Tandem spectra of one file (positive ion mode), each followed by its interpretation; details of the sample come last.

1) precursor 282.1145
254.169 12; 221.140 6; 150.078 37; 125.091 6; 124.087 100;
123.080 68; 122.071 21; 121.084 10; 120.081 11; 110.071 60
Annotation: Small ions: 150.078 C6H8N5+, 120.081 C8H10N+. Formula: undetermined. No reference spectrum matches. It comes off at 1.3 min.

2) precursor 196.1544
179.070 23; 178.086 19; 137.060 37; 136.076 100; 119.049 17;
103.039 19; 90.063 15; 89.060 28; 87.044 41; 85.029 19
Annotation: Tentative composition C8H22NO4+. This scan alone may not settle the call. It comes off at 1.1 min.

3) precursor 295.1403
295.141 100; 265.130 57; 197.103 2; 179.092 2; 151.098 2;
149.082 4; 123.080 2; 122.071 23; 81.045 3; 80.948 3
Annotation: Tentative composition C13H19N4O4+. Estimated probability 0.53. It comes off at 0.8 min.
Peak formulas, by exact mass: m/z 81.045 C4H5N2+; m/z 122.071 C6H8N3+; m/z 149.082 C7H9N4+; m/z 265.130 C12H17N4O3+ (CH2O lost); m/z 295.141 precursor

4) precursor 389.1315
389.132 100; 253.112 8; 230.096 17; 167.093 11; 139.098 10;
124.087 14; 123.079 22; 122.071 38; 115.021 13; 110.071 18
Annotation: Small ions: 167.093 C7H11N4O+, 139.098 C6H11N4+, 124.087 C6H10N3+, 122.071 C6H8N3+, 110.071 C5H8N3+. Often a marker: 110.071 (histidine immonium); isomers are possible. Tentative formulas, best first: C15H25N4O4S2+, score 0.25. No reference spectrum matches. It comes off at 1.6 min.

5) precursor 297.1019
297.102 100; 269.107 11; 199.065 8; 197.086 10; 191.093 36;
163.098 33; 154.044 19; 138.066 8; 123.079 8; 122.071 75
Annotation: Tentative composition C12H17N4O3S+. This scan alone may not settle the call. Estimated probability 0.75. It comes off at 1.4 min.
Peak formulas, by exact mass: m/z 122.071 C6H8N3+; m/z 138.066 C6H8N3O+; m/z 154.044 C6H8N3S+; m/z 163.098 C8H11N4+; m/z 191.093 C9H11N4O+; m/z 197.086 C8H13N4S+; m/z 199.065 C7H11N4OS+ (C5H6O2 lost); m/z 269.107 C11H17N4O2S+ (CO lost); m/z 297.102 precursor

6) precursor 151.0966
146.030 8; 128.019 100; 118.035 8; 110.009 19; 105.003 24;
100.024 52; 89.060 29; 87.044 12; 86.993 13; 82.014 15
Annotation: Ion formula C6H15O4+; adduct and structure open. Much of the strong signal is not assigned to this ion. It comes off at 1.1 min.

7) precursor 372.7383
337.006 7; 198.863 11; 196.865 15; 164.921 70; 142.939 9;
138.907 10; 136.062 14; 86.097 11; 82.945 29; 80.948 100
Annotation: Reads as inorganic or metal-containing ion. Estimated probability 0.80. It comes off at 0.8 min.

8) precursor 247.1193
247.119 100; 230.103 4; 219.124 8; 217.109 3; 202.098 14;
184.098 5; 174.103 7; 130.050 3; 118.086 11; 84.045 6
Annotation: Ion C12H15N4O2+, likely [M+H]+ of C12H14N4O2; structure open. Estimated probability 0.75. It comes off at 1.1 min.
Peak formulas, by exact mass: m/z 84.045 C4H6NO+; m/z 174.103 C10H12N3+ (C2H3NO2 lost); m/z 202.098 C11H12N3O+ (CH3NO lost); m/z 217.109 C11H13N4O+ (CH2O lost); m/z 219.124 C11H15N4O+ (CO lost); m/z 247.119 precursor

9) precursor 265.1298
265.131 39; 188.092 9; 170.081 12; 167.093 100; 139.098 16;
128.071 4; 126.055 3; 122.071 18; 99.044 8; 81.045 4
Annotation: Ion C12H17N4O3+, likely [M+H]+ of C12H16N4O3; structure open. Estimated probability 0.73. It comes off at 1.3 min.
Peak formulas, by exact mass: m/z 99.044 C5H7O2+; m/z 122.071 C6H8N3+; m/z 128.071 C6H10NO2+; m/z 139.098 C6H11N4+; m/z 167.093 C7H11N4O+ (C5H6O2 lost); m/z 170.081 C8H12NO3+ (C4H5N3 lost); m/z 265.131 precursor

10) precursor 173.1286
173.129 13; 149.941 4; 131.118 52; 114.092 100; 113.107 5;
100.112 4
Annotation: Likely N-(4-acetamidobutyl)acetamide, CC(=O)NCCCCNC(C)=O (C8H16N2O2, [M+H]+). Class: Carboxylic acids and derivatives. Estimated probability 0.76. It comes off at 1.2 min.
Peak formulas, by exact mass: m/z 100.112 C6H14N+ (C2H3NO2 lost); m/z 113.107 C6H13N2+ (C2H4O2 lost); m/z 114.092 C6H12NO+ (*CCCCNC(C)=O); m/z 131.118 C6H15N2O+ (C2H2O lost); m/z 173.129 precursor
Possible structures for C8H16N2O2 [M+H]+ (probability): N-(4-acetamidobutyl)acetamide, CC(=O)NCCCCNC(C)=O: 0.76; not listed: 0.24

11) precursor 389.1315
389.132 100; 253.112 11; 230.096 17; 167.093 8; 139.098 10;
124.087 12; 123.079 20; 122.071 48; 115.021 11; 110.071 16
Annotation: Small ions: 167.093 C7H11N4O+, 139.098 C6H11N4+, 124.087 C6H10N3+, 122.071 C6H8N3+, 110.071 C5H8N3+. Often a marker: 110.071 (histidine immonium); isomers are possible. Tentative formulas, best first: C15H25N4O4S2+, score 0.25. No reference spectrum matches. It comes off at 1.5 min.

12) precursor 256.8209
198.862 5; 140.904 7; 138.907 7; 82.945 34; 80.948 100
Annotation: Reads as inorganic or metal-containing ion. Estimated probability 0.80. It comes off at 0.8 min.

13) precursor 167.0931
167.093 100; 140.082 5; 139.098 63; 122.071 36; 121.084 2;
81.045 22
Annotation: [M+H]+ of C7H10N4O; best candidate, uncertain: 4-amino-5-formamidomethyl-2-methylpyrimidine, Cc1ncc(CNC=O)c(N)n1. Estimated probability 0.65. It comes off at 0.7 min.
Peak formulas, by exact mass: m/z 81.045 C4H5N2+ (C3H6N2O lost); m/z 122.071 C6H8N3+ (CH3NO lost); m/z 139.098 C6H11N4+ (CO lost); m/z 140.082 C6H10N3O+ (HCN lost); m/z 167.093 precursor
Possible structures for C7H10N4O [M+H]+ (probability): 4-amino-5-formamidomethyl-2-methylpyrimidine, Cc1ncc(CNC=O)c(N)n1: 0.65; not listed: 0.35

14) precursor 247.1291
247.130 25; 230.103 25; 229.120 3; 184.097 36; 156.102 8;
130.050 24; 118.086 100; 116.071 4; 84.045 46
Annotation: Likely gamma-glutamylvaline, CC(C)C(NC(=O)CCC(N)C(=O)O)C(=O)O (C10H18N2O5, [M+H]+). Estimated probability 0.72. It comes off at 1.4 min.
Peak formulas, by exact mass: m/z 84.045 C4H6NO+; m/z 118.086 C5H12NO2+ (*NC(C(=O)O)C(C)C); m/z 130.050 C5H8NO3+ (*C(=O)CCC(N)C(=O)O); m/z 156.102 C8H14NO2+ (C2H5NO3 lost); m/z 184.097 C9H14NO3+ (CH5NO2 lost); m/z 230.103 C10H16NO5+ (NH3 lost); m/z 247.130 precursor
Possible structures for C10H18N2O5 [M+H]+ (probability): gamma-glutamylvaline, CC(C)C(NC(=O)CCC(N)C(=O)O)C(=O)O: 0.72; 2-amino-5-[[(1S)-1-carboxybutyl]amino]-5-oxopentanoic acid, CCCC(NC(=O)CCC(N)C(=O)O)C(=O)O: 0.08; not listed: 0.20

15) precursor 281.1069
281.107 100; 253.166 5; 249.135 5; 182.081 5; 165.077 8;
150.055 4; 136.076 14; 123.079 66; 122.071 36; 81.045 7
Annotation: Ion C12H17N4O2S+, likely [M+H]+ of C12H16N4O2S; structure open. Estimated probability 0.83. It comes off at 1.7 min.
Peak formulas, by exact mass: m/z 81.045 C4H5N2+; m/z 122.071 C6H8N3+; m/z 136.076 C8H10NO+; m/z 150.055 C8H8NO2+; m/z 165.077 C7H9N4O+; m/z 249.135 C12H17N4O2+ (S lost); m/z 281.107 precursor
Possible structures (probability): Cc1ncc(Cn2c(C)c(CCO)sc2=O)c(N)n1 as [M+H]+: 0.43; Cc1ncc(C[n+]2csc(C(O)CO)c2C)c(N)n1 as [M]+: 0.04; not listed: 0.53

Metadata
Sample origin: Pseudo-nitzschia cuspidata
MS platform: Q Exactive
Study design: Cultures of the diatom Pseudo-nitzschia cuspidata treated with jasmonic acid were analysed by LC-MS on a Q Exactive, alongside domoic acid and related standards, blanks and QC runs.
Treatment: jasmonic acid
Method: Q Exactive
Dataset: 220420 PcuspJA EnvMetabOrbi
Tags: Ocean
Accession: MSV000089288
